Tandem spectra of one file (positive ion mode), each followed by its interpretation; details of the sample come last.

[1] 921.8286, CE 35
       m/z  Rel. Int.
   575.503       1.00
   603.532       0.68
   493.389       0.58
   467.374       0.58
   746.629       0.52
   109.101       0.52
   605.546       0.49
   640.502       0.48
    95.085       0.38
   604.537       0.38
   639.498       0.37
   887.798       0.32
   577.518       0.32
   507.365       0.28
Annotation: Ion formula probably C57H110NO7+. Class: Glycerolipids. The selected precursor is its M+1 isotope peak. RT 11.2 min.

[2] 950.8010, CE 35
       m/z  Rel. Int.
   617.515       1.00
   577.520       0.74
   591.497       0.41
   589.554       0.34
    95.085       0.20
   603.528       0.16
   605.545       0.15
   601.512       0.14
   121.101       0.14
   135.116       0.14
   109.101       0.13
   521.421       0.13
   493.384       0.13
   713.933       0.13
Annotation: Ion formula probably C57H108NO9+. RT 11.2 min.
Peaks: m/z 95.085 C7H11+ | m/z 109.101 C8H13+ | m/z 121.101 C9H13+ | m/z 135.116 C10H15+ | m/z 493.384 C37H49+ | m/z 577.520 C37H69O4+ | m/z 589.554 C39H73O3+ | m/z 591.497 C37H67O5+ | m/z 617.515 C39H69O5+

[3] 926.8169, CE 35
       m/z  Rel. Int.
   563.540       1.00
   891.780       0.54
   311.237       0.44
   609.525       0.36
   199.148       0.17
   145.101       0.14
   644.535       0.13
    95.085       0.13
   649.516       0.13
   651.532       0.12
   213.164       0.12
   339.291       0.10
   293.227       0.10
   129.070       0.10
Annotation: Ion formula probably C59H108NO6+. RT 11.2 min.
Peaks: m/z 95.085 C7H11+ | m/z 129.070 C10H9+ | m/z 145.101 C11H13+ | m/z 199.148 C15H19+ | m/z 213.164 C16H21+ | m/z 293.227 C22H29+ | m/z 311.237 C22H31O+ | m/z 339.291 C21H39O3+ | m/z 563.540 C37H71O3+ | m/z 609.525 C41H69O3+ | m/z 644.535 C41H72O5+• | m/z 891.780 C59H103O5+

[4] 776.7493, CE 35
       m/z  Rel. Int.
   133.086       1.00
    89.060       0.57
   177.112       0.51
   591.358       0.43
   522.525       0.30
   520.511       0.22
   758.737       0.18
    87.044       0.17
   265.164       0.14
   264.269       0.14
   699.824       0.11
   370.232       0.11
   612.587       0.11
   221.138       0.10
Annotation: Tentatively the lipid Cer 50:2;O3 (C50H97NO4, [M+H]+). The spectrum may be mixed. RT 11.3 min.
Peaks: m/z 87.044 C4H7O2+ | m/z 264.269 C18H34N+ | m/z 520.511 C34H66NO2+ | m/z 522.525 C34H68NO2+ | m/z 758.737 C50H96NO3+

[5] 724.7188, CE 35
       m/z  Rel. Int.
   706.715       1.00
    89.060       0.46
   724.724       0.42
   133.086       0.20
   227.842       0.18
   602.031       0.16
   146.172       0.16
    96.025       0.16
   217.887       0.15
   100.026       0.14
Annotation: Ion formula probably C46H94NO4+. The spectrum may be mixed. RT 11.3 min.

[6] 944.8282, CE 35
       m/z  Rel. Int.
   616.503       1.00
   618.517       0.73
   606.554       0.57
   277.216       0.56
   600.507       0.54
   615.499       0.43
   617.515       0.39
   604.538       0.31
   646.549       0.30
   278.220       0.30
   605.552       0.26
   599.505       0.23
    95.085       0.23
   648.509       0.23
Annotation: Ion formula probably C59H110NO7+. RT 11.3 min.

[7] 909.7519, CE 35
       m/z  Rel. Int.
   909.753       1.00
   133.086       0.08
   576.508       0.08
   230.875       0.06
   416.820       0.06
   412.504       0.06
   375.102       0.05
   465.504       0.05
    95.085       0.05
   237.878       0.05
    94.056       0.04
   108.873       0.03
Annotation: The ion is C56H102NaO7+. Another ion of the same compound would help confirm this. The spectrum may be mixed. RT 11.3 min.

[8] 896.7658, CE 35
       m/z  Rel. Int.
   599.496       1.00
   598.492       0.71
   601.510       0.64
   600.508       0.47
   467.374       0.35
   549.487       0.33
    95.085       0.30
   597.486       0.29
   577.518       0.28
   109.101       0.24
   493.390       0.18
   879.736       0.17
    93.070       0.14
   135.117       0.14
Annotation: Ion formula probably C57H102NO6+. RT 11.3 min.

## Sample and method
Source: Homo sapiens
Acquired on: Obitrap ID-X Tribrid
Study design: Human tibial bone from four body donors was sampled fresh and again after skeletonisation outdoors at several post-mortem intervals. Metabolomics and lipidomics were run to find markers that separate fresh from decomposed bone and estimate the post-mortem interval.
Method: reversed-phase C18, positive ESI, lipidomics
Decomposition stage: Fresh
Clinical group: deceased body donor
Time: 2-10 days (fresh, pre-placement)
Material: tibial bone
Data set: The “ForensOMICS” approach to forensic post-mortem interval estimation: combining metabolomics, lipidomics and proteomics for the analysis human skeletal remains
